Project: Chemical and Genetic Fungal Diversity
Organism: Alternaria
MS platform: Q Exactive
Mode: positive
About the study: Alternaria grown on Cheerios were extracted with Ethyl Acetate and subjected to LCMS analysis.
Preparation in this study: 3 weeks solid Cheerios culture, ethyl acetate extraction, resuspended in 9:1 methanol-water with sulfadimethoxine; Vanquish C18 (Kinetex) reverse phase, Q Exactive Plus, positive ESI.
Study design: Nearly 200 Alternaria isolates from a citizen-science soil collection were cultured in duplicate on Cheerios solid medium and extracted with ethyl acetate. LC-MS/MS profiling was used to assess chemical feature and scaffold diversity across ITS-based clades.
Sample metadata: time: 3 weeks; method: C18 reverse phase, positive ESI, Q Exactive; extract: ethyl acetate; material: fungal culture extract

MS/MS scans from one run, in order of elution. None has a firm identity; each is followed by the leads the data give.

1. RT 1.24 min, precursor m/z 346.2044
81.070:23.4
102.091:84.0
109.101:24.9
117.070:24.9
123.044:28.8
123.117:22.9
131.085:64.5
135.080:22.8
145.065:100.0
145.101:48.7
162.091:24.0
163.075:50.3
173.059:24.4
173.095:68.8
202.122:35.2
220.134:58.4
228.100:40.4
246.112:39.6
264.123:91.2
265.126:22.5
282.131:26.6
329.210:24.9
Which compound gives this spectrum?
Low-mass fragments fit 145.101 C11H13+, 135.080 C9H11O+, 131.085 C10H11+, 123.117 C9H15+, 123.044 C7H7O2+, 117.070 C9H9+, 109.101 C8H13+, 102.091 C5H12NO+, 81.070 C6H9+.

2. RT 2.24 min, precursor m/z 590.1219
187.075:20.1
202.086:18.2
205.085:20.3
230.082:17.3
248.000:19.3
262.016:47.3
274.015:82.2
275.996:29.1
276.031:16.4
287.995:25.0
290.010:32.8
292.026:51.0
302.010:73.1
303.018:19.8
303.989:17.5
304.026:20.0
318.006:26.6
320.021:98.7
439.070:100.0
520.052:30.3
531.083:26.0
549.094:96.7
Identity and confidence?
Not annotated.

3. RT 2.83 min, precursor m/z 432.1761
89.060:100.0 <C4H9O2+>
102.055:6.1 <C4H8NO2+>
123.055:22.0 <C6H7N2O+>
133.086:54.8 <C6H13O3+>
137.071:25.9 <C7H9N2O+>
149.060:8.3 <C9H9O2+>
159.044:6.2 <C10H7O2+>
165.066:15.8 <C8H9N2O2+>
177.054:74.9 <C10H9O3+>
177.112:9.3 <C8H17O4+>
178.058:5.9
190.087:5.5 <C11H12NO2+>
192.076:25.4 <C9H10N3O2+>
207.077:15.3 <C10H11N2O3+>
209.080:5.6 <C11H13O4+>
218.081:37.7 <C12H12NO3+>
224.103:91.4 <C10H14N3O3+>
246.076:37.0 <C13H12NO4+>
278.102:16.5 <C14H16NO5+>
400.150:15.3 <C20H22N3O6+ (loss of CH4O)>
415.253:6.6
432.176:41.2 <precursor>
What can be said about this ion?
Best ion formula, uncertain: C21H26N3O7+.
